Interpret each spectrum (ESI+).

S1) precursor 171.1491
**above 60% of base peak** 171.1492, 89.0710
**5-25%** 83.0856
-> Ion C9H19N2O+, likely [M+H]+ of C9H18N2O; structure open. Eluted at 3 s.
Structure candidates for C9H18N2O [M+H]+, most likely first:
  3-Cyclohexyl-1,1-dimethylurea, CN(C)C(=O)NC1CCCCC1: 0.25
  1-Cyclohexyl-3-ethylurea, CCNC(=O)NC1CCCCC1: 0.05
  other: 0.70

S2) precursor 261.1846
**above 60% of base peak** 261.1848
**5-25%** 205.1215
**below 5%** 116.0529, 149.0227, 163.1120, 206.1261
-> Ion C17H25O2+, likely [M+H]+ of C17H24O2; structure open. Eluted at 8 s.

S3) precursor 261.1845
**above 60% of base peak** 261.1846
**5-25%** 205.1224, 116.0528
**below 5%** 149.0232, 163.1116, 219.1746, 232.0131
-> Ion C17H25O2+, likely [M+H]+ of C17H24O2; structure open. A better scan would help confirm this. Eluted at 14 s.

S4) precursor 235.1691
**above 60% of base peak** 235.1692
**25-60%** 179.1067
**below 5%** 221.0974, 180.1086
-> Ion C15H23O2+, likely [M+H]+ of C15H22O2; structure open. Eluted at 15 s.

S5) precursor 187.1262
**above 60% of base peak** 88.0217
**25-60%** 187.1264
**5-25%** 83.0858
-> Likely 3-cyclohexyl-1,1-dimethylthiourea, CN(C)C(=S)NC1CCCCC1 (C9H18N2S, [M+H]+). Eluted at 15 s.
Structure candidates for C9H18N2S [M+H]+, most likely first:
  3-cyclohexyl-1,1-dimethylthiourea, CN(C)C(=S)NC1CCCCC1: 0.77
  other: 0.23

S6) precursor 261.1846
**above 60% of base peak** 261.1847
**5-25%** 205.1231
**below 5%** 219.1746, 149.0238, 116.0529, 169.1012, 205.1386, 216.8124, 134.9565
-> Ion C17H25O2+, likely [M+H]+ of C17H24O2; structure open. A better scan would help confirm this. Eluted at 19 s.

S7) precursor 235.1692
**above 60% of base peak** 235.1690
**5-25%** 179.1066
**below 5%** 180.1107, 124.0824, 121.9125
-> Ion C15H23O2+, likely [M+H]+ of C15H22O2; structure open. Eluted at 21 s.

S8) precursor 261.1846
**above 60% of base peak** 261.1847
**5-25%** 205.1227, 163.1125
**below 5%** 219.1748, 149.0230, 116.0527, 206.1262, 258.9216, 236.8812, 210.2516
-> Ion C17H25O2+, likely [M+H]+ of C17H24O2; structure open. A better scan would help confirm this. Eluted at 24 s.

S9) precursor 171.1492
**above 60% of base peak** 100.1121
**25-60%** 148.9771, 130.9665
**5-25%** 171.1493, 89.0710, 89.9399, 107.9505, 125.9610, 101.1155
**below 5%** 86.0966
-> Ion C9H19N2O+, likely [M+H]+ of C9H18N2O; structure open. Eluted at 29 s.

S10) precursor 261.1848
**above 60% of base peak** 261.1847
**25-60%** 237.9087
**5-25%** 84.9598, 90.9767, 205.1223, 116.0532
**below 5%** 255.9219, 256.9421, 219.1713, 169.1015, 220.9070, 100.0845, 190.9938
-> Reads as inorganic or metal-containing ion. Eluted at 31 s.

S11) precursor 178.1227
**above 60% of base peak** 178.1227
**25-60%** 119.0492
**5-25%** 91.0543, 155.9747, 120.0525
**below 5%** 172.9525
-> Ion formula C11H16NO+; adduct and structure open. A better scan would help confirm this. Eluted at 32 s.

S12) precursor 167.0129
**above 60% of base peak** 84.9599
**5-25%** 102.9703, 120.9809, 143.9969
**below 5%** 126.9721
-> Reads as inorganic or metal-containing ion. Eluted at 32 s.

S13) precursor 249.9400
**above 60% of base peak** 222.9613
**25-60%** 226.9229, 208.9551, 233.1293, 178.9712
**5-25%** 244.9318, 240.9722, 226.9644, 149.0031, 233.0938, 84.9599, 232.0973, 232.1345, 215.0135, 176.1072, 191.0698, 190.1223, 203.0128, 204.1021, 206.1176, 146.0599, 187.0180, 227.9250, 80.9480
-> Reads as inorganic or metal-containing ion. Eluted at 38 s.

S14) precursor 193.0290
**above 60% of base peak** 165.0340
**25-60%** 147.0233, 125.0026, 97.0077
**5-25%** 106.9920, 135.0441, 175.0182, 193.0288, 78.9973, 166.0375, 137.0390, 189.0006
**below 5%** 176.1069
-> Candidate ion formulas, none certain: C10H6FO3+ 0.13; C8H10NaO2S+ 0.09. Neutral losses: H2O to 175.0182, CO to 165.0340, CH2O2 to 147.0233. Eluted at 42 s.

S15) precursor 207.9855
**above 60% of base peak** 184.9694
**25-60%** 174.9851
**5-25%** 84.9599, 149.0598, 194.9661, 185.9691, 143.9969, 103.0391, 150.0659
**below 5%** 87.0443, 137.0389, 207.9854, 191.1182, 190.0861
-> Reads as inorganic or metal-containing ion. Eluted at 43 s.

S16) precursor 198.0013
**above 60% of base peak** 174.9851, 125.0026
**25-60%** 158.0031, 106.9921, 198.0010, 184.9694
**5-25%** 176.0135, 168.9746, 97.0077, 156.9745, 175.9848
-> Reads as metal adduct ion. Eluted at 46 s.

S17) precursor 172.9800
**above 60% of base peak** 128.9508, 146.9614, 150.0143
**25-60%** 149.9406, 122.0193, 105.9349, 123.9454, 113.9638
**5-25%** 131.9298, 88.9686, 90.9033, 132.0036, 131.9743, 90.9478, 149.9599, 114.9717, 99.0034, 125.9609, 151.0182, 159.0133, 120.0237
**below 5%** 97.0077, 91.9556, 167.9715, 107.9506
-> Reads as inorganic or metal-containing ion. Eluted at 46 s.

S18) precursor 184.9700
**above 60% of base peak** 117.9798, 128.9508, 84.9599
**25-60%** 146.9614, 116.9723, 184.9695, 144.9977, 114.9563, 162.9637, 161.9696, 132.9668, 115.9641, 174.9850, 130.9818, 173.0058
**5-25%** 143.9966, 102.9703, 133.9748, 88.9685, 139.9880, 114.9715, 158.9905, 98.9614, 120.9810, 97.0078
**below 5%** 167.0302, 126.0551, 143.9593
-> Reads as inorganic or metal-containing ion. Eluted at 48 s.

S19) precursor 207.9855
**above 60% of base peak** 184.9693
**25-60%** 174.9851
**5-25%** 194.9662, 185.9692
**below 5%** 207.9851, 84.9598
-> Reads as inorganic or metal-containing ion. Eluted at 48 s.

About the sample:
Source given for the study: environmental samples
Acquired on: Q Exactive
Preparation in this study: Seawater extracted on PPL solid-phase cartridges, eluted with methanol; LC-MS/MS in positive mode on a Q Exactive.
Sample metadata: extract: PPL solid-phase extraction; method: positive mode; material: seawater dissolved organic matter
Project: Marine DOM Hawaii K-Bay Survey
Keywords: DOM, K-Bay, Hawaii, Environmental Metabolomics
